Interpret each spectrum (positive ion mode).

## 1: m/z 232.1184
86.0966|999 C5H12N+ (C5H6O5 lost)
216.1597|343
72.0811|310 C4H10N+ (C6H8O5 lost)
101.0599|250 C5H9O2+ (C5H9NO3 lost)
232.1182|242 C10H18NO5+ (precursor)
186.1129|239 C9H16NO3+ (CH2O2 lost)
116.1072|228 C6H14NO+ (C4H4O4 lost)
152.0708|213 C8H10NO2+ (C2H8O3 lost)
129.1025|212
116.0708|181 C5H10NO2+ (C5H8O3 lost)
C10H18NO5+; most likely C10H17NO5 as [M+H]+. No structure assigned. Class: Carboxylic acids and derivatives. Estimated probability 0.83. It comes off at 0.3 min.

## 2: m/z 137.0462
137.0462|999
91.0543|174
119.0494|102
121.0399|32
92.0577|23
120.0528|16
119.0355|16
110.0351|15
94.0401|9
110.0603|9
Ion formula C5H5N4O+; adduct and structure open. It comes off at 0.3 min.

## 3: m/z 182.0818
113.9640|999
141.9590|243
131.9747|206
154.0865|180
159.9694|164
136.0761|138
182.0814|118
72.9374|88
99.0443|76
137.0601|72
Ion formula C9H12NO3+; adduct and structure open. Much of the strong signal is not assigned to this ion. It comes off at 0.7 min.

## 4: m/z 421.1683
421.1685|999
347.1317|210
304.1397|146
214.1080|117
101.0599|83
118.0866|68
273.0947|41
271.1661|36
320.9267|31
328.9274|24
Low-mass fragments fit 118.0866 C5H12NO2+, 101.0599 C5H9O2+. No formula scored well. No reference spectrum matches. It comes off at 0.8 min.

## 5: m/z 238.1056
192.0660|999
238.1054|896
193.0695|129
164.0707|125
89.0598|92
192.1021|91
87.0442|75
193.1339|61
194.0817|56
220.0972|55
Best ion formula, uncertain: C10H17NNaO4+. Another ion of the same compound would help confirm this. It comes off at 0.8 min.

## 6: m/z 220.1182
178.1229|999
119.0495|958 C8H7O+ (CH11NO4 lost)
58.0656|912 C3H8N+ (C6H10O5 lost)
124.0759|556 C7H10NO+ (C2H8O4 lost)
165.0548|372
101.0599|349 C5H9O2+ (C4H9NO3 lost)
91.0543|315 C7H7+ (C2H11NO5 lost)
93.0700|267 C7H9+ (C2H9NO5 lost)
135.0445|206 C8H7O2+ (CH11NO3 lost)
137.1078|189
C9H18NO5+; most likely C9H17NO5 as [M+H]+. No structure assigned. A better scan would help confirm this. Estimated probability 0.72. It comes off at 0.8 min.

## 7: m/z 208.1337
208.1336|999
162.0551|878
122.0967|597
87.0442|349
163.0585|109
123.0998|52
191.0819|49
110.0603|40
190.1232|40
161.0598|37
Ion formula C12H18NO2+; adduct and structure open. A better scan would help confirm this. It comes off at 0.9 min.

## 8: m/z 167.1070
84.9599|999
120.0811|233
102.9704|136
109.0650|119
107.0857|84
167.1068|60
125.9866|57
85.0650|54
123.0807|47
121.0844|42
Low-mass fragments fit 120.0811 C8H10N+, 109.0650 C7H9O+, 107.0857 C8H11+, 85.0650 C5H9O+. No formula scored well. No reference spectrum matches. It comes off at 1.0 min.

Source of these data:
Organism or sample type: Homo sapiens
Acquired on: Q Exactive
Study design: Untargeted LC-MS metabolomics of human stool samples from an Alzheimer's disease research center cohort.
Material: stool
Project: U19 Stanford ADRC Samples
